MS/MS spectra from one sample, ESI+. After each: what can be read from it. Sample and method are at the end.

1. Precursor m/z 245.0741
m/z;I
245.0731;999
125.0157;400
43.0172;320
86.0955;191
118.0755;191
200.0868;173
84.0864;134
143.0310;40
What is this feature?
Tentative composition C7H14N2NaO6+. This scan alone may not settle the call. Retention 27.5 min.

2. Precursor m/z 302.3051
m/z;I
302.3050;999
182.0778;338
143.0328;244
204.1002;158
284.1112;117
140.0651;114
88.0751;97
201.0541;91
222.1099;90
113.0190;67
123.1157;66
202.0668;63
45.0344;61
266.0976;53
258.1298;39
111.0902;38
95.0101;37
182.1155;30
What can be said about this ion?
Tentative composition C18H40NO2+. Retention 28.7 min.

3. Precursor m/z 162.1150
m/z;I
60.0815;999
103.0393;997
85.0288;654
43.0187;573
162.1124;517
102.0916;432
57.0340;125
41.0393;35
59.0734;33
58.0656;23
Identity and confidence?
Small ions: 60.0815 C3H10N+, 57.0340 C3H5O+, 43.0187 C2H3O+. Retention 24.2 min.

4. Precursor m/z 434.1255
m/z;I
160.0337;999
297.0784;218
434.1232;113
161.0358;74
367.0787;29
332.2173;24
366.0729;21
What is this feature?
Tentative formulas, best first: C19H25NNaO7S+ (score 0.22, explains 75%). Retention 23.6 min.

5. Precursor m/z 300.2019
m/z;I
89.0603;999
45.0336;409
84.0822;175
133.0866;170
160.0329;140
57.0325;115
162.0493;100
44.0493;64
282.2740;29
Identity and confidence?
[M+NH4]+ of C12H26O7, probably Hexaethylene glycol, OCCOCCOCCOCCOCCOCCO. Estimated probability 0.87. Retention 22.6 min.
Ranked candidates for C12H26O7 [M+NH4]+: 0.87 Hexaethylene glycol, OCCOCCOCCOCCOCCOCCO | 0.13 none of these

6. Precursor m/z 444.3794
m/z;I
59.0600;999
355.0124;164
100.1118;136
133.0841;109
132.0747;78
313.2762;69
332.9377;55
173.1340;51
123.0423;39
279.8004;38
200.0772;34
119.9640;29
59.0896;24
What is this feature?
Small ions: 100.1118 C6H14N+, 59.0600 C2H7N2+. Tentative formulas, best first: C24H50N3O4+ (score 0.11, explains 50%). Retention 28.1 min.

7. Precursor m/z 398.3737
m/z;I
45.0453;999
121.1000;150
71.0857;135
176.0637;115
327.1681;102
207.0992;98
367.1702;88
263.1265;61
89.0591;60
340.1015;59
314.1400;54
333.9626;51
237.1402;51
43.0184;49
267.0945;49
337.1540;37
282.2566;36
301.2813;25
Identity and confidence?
Small ions: 89.0591 C4H9O2+, 71.0857 C5H11+. Tentative formulas, best first: C23H48N3O2+ (score 0.18, explains 41%). Retention 25.8 min.

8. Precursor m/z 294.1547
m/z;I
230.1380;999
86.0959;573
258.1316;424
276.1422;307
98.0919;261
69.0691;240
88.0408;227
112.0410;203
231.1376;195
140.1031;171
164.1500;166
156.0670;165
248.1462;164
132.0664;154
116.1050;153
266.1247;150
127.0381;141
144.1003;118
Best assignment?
Precursor loses CH2O2 + H2O to 230.1380. Ion C12H24NO7+, likely [M+H]+ of C12H23NO7; structure open. Retention 25.1 min.

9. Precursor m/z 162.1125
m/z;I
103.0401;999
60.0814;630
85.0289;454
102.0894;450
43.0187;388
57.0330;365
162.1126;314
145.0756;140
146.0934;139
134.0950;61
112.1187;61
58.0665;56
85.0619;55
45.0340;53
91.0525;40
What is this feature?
Tentative composition C7H16NO3+. This spectrum alone may not be enough to confirm it. Estimated probability 0.83. Retention 27.5 min.

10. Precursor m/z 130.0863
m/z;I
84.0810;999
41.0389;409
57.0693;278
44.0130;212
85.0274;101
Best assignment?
Precursor loses C2H7N to 85.0274, CH2O2 to 84.0810. Ion C6H12NO2+, likely [M+H]+ of C6H11NO2; structure open. Estimated probability 0.89. Retention 24.2 min.
Ranked candidates for C6H11NO2 [M+H]+: 0.36 cycloleucine, NC1(C(=O)O)CCCC1 | 0.64 none of these

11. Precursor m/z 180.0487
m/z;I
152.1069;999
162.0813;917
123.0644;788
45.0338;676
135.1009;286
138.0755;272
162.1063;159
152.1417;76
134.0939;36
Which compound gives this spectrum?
Small ions: 45.0338 C2H5O+. Retention 23.1 min.

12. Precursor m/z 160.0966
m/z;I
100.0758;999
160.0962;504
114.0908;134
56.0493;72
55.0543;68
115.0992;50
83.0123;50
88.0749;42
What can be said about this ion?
Precursor loses CH2O2 to 114.0908, C2H4O2 to 100.0758. Composition C7H14NO3+; not identified further. This scan alone may not settle the call. Estimated probability 0.91. Retention 24.4 min.

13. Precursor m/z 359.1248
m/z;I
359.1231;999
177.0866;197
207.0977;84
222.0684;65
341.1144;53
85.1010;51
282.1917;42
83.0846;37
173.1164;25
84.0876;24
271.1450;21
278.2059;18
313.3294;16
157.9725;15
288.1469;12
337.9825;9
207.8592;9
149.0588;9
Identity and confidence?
Precursor loses H2O to 341.1144. Small ions: 85.1010 C6H13+, 83.0846 C6H11+. Tentative formulas, best first: C18H19N2O6+ (score 0.71, explains 65%). If right, neutral C18H18N2O6, [M+H]+. Retention 22.4 min.

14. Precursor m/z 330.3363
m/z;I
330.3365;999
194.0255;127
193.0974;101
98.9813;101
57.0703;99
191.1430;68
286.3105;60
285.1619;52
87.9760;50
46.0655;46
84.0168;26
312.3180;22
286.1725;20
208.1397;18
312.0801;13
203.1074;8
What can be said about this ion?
Tentative composition C20H44NO2+. Retention 22.9 min.

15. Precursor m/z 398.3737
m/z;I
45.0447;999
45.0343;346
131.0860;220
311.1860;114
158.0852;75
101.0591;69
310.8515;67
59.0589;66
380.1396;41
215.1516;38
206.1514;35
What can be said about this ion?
Small ions: 131.0860 C10H11+, 45.0343 C2H5O+. Tentative formulas, best first: C23H48N3O2+ (score 0.51, explains 54%). If right, neutral C23H47N3O2, [M+H]+. Retention 27.0 min.

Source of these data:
Organism or sample type: Homo sapiens
Mass spectrometer: 6545 Q-TOF LC/MS
Study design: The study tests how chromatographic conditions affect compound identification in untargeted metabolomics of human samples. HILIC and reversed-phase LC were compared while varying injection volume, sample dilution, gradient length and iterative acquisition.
Dose: 10 uL injection
Data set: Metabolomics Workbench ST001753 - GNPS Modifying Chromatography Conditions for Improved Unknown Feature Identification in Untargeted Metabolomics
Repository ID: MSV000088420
